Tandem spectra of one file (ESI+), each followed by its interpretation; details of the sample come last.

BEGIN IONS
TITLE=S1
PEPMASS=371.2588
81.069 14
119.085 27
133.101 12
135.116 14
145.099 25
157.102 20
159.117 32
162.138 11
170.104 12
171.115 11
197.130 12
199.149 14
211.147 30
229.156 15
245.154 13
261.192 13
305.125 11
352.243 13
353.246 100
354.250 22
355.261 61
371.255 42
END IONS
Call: The ion is C24H35O3+. Likely class: Steroids and steroid derivatives. This scan alone may not settle the call. Confidence 0.96. It comes off at 4.8 min.

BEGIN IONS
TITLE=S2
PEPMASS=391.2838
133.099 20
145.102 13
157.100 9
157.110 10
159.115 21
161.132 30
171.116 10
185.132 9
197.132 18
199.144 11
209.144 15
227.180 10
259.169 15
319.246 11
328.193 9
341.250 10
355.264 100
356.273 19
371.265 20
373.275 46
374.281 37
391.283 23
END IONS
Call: The ion is C24H39O4+. It comes off at 4.8 min.

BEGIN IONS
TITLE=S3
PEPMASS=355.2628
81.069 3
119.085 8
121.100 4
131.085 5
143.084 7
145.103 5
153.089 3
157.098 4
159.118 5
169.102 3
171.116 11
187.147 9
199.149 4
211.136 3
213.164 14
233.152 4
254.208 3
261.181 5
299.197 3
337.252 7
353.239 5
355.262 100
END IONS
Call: Losses from the precursor: H2O to 337.252. Main product ions: 337.252 C24H33O+, 213.164 C16H21+, 187.147 C14H19+, 171.116 C13H15+, 131.085 C10H11+, 119.085 C9H11+. The ion is C24H35O2+. Possibly formed in the source. It comes off at 4.8 min.

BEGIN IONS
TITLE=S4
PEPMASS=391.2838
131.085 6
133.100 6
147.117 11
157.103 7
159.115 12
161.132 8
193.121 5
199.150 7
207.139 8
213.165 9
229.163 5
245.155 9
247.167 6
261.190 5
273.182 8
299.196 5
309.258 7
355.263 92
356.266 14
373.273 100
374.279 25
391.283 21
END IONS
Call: Losses from the precursor: H2O to 373.273, 2 H2O to 355.263. Fragments: 373.273 C24H37O3+, 355.263 C24H35O2+, 161.132 C12H17+, 147.117 C11H15+, 133.100 C10H13+, 131.085 C10H11+. [M+H-H2O]+ of C24H40O5; a weak lead is cholic acid, CC(CCC(=O)O)C1CCC2C3C(O)CC4CC(O)CCC4(C)C3CC(O)C12C or something close to it. Likely class: Steroids and steroid derivatives. Confidence 0.58. It comes off at 4.8 min.
Chance of each structure: 3beta-Hydroxy-11-oxo-5beta-cholan-24-oic Acid, CC(CCC(=O)O)C1CCC2C3CCC4CC(O)CCC4(C)C3C(=O)CC12C as [M+H]+, p=6% | cholic acid, CC(CCC(=O)O)C1CCC2C3C(O)CC4CC(O)CCC4(C)C3CC(O)C12C as [M+H-H2O]+, p=4% | 3a,7k-chenodeoxy-cholic-acid, CC(CCC(=O)O)C1CCC2C3C(=O)CC4CC(O)CCC4(C)C3CCC12C as [M+H]+, p=4% | not listed, p=86%

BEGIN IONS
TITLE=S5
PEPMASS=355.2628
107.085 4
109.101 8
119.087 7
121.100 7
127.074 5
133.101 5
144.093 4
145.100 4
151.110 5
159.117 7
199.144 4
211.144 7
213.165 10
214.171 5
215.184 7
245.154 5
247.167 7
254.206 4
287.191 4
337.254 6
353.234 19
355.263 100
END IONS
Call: Fragments: 159.117 C12H15+, 133.101 C10H13+, 121.100 C9H13+, 109.101 C8H13+. The ion is C24H35O2+. Possibly formed in the source. It comes off at 4.8 min.

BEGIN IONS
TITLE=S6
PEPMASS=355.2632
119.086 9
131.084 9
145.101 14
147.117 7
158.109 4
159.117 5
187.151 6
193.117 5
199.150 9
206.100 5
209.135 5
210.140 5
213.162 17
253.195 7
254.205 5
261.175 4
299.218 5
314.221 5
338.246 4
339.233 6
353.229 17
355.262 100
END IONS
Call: Peaks explained: 213.162 C16H21+, 159.117 C12H15+, 147.117 C11H15+, 145.101 C11H13+, 131.084 C10H11+, 119.086 C9H11+. Ion formula probably C24H35O2+. Possibly formed in the source. It comes off at 4.8 min.

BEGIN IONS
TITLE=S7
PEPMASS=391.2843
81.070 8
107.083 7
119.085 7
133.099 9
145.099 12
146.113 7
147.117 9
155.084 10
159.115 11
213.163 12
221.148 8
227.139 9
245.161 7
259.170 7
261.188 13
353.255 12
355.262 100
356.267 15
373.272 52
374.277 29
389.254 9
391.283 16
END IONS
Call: Losses from the precursor: H2O to 373.272, 2 H2O to 355.262. The ion is C24H39O4+. This scan alone may not settle the call. Confidence 0.98. It comes off at 4.8 min.

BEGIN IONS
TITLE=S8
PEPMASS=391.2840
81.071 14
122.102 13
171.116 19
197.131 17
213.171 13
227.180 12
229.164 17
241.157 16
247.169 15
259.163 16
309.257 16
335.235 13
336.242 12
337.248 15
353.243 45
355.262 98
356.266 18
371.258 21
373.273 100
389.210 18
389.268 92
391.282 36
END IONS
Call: Losses from the precursor: H2O to 373.273, 2 H2O to 355.262. Peaks explained: 373.273 C24H37O3+, 355.262 C24H35O2+, 309.257 C23H33+, 171.116 C13H15+. The ion is C24H39O4+. It comes off at 4.9 min.

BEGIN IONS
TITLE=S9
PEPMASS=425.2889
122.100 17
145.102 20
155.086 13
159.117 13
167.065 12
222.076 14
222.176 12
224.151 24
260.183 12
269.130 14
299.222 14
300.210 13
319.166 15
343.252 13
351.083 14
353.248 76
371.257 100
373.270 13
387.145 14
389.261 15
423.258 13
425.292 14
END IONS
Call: Losses from the precursor: 3 H2O to 371.257. Fragments: 371.257 C24H35O3+, 299.222 C17H31O4+, 159.117 C12H15+. C24H41O6+; most likely C24H40O6 as [M+H]+. No structure assigned. It comes off at 4.9 min.

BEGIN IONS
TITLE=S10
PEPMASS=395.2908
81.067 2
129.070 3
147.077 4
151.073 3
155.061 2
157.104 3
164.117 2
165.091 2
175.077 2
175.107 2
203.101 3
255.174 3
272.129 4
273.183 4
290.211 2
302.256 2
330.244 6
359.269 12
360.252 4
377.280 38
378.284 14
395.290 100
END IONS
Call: Losses from the precursor: H2O to 377.280, 2 H2O to 359.269. The ion is C22H39N2O4+. This scan alone may not settle the call. Confidence 0.95. It comes off at 4.9 min.

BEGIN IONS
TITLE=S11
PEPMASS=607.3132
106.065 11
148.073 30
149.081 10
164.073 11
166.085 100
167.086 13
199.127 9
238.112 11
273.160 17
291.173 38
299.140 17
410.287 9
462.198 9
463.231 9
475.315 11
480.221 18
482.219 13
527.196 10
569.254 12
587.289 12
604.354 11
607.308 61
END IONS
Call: Ion formula probably C33H43N4O7+. This scan alone may not settle the call. Confidence 0.74. It comes off at 4.9 min.

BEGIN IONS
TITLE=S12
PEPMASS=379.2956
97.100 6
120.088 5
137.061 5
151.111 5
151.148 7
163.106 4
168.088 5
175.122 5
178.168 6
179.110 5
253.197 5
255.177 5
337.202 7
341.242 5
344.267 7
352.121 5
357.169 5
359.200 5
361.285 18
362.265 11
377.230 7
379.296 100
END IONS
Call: Losses from the precursor: H2O to 361.285. Assigned ions: 361.285 C22H37N2O2+, 175.122 C11H15N2+, 151.148 C11H19+. Ion formula probably C22H39N2O3+. It comes off at 4.9 min.

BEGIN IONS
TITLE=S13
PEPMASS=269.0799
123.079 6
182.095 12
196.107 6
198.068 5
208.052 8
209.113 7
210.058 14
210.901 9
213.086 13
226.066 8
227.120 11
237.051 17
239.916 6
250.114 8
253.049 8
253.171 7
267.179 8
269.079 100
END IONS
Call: The ion is C16H13O4+. This scan alone may not settle the call. It comes off at 4.9 min.

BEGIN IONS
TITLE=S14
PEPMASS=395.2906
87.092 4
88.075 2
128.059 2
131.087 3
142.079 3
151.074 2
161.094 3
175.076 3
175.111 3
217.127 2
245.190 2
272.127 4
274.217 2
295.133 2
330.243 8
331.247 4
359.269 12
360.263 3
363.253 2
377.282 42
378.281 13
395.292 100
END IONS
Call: Losses from the precursor: 2 H2O to 359.269. The ion is C22H39N2O4+. This scan alone may not settle the call. It comes off at 4.9 min.

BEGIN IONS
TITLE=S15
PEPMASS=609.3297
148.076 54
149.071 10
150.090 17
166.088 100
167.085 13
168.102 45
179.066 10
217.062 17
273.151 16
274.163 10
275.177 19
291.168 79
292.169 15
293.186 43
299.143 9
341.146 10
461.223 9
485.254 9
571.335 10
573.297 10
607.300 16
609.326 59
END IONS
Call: C33H45N4O7+; most likely C33H44N4O7 as [M+H]+. No structure assigned. Likely class: Tetrapyrroles and derivatives. This scan alone may not settle the call. Confidence 0.71. It comes off at 4.9 min.

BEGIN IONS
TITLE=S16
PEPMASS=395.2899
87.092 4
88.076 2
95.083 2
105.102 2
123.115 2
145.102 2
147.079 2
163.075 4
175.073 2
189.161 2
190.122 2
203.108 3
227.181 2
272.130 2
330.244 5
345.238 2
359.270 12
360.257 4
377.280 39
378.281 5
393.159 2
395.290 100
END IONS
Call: Losses from the precursor: H2O to 377.280. The ion is C22H39N2O4+. This scan alone may not settle the call. Confidence 0.95. It comes off at 4.9 min.

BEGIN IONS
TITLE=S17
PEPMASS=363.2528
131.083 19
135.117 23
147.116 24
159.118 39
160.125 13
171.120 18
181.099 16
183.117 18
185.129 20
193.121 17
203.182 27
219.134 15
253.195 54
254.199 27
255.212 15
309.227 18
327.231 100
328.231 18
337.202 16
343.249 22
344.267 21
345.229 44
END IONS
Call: Losses from the precursor: 2 H2O to 327.231. C22H35O4+; most likely C22H34O4 as [M+H]+. No structure assigned. Much of the strong signal is not assigned to this ion. It comes off at 4.9 min.

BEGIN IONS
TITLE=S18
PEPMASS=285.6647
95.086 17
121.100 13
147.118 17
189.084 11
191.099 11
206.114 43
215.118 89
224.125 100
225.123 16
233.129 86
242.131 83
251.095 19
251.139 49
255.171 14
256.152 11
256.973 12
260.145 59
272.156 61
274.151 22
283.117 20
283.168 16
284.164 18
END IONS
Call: No formula scored well. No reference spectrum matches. It comes off at 5.0 min.

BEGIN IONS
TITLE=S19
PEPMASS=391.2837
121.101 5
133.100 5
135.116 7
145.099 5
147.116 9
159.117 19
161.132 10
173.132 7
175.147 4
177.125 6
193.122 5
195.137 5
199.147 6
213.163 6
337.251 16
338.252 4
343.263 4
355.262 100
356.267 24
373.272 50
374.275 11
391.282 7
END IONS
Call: Losses from the precursor: H2O to 373.272, 2 H2O to 355.262, 3 H2O to 337.251. Main product ions: 373.272 C24H37O3+, 355.262 C24H35O2+, 337.251 C24H33O+, 161.132 C12H17+, 159.117 C12H15+, 147.116 C11H15+. Likely cholic acid, CC(CCC(=O)O)C1CCC2C3C(O)CC4CC(O)CCC4(C)C3CC(O)C12C or a close isomer (C24H40O5, [M+H-H2O]+). Likely class: Steroids and steroid derivatives. Confidence 0.76. It comes off at 5.0 min.
Chance of each structure: cholic acid, CC(CCC(=O)O)C1CCC2C3C(O)CC4CC(O)CCC4(C)C3CC(O)C12C as [M+H-H2O]+, p=28% | CC(CCC(=O)O)C1CCC2C3CCC4CC(O)CCC4(C)C34OC4CC12C as [M+H]+, p=4% | 3beta-Hydroxy-11-oxo-5beta-cholan-24-oic Acid, CC(CCC(=O)O)C1CCC2C3CCC4CC(O)CCC4(C)C3C(=O)CC12C as [M+H]+, p=4% | CC(CCC(=O)O)C1CCC2C3C(O)CC4CC(O)CCC4(C)C3C(O)CC12C as [M+H-H2O]+, p=4% | 3alpha,12alpha,15alpha-Trihydroxy-5beta-cholan-24-oic Acid, CC(CCC(=O)O)C1CC(O)C2C3CCC4CC(O)CCC4(C)C3CC(O)C12C as [M+H-H2O]+, p=4% | not listed, p=56%

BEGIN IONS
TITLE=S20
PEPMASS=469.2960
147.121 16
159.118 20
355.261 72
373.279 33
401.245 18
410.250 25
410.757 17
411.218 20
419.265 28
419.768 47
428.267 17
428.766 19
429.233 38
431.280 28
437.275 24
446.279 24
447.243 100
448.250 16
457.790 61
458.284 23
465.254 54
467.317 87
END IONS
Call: No formula scored well. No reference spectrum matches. It comes off at 5.0 min.

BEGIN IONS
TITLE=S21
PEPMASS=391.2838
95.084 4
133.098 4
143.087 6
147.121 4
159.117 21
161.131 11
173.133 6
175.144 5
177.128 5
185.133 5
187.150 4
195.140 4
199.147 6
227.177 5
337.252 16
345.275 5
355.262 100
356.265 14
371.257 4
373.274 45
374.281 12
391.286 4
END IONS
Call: Losses from the precursor: H2O to 373.274, 2 H2O to 355.262, 3 H2O to 337.252. Main product ions: 373.274 C24H37O3+, 355.262 C24H35O2+. [M+H-H2O]+ of C24H40O5; a weak lead is cholic acid, CC(CCC(=O)O)C1CCC2C3C(O)CC4CC(O)CCC4(C)C3CC(O)C12C or something close to it. Likely class: Steroids and steroid derivatives. Confidence 0.56. It comes off at 5.0 min.
Chance of each structure: 3beta-Hydroxy-11-oxo-5beta-cholan-24-oic Acid, CC(CCC(=O)O)C1CCC2C3CCC4CC(O)CCC4(C)C3C(=O)CC12C as [M+H]+, p=6% | cholic acid, CC(CCC(=O)O)C1CCC2C3C(O)CC4CC(O)CCC4(C)C3CC(O)C12C as [M+H-H2O]+, p=4% | 3a,7k-chenodeoxy-cholic-acid, CC(CCC(=O)O)C1CCC2C3C(=O)CC4CC(O)CCC4(C)C3CCC12C as [M+H]+, p=4% | not listed, p=86%

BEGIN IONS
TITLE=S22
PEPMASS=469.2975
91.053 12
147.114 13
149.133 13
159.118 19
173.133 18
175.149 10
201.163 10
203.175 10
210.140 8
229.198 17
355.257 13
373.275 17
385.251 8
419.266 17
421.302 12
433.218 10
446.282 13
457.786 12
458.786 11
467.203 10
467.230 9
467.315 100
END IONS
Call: No formula scored well. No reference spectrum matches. It comes off at 5.0 min.

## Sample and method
Sample origin: Mus musculus
Acquired on: maXis
Data set: CalTech murine model autism study
Repository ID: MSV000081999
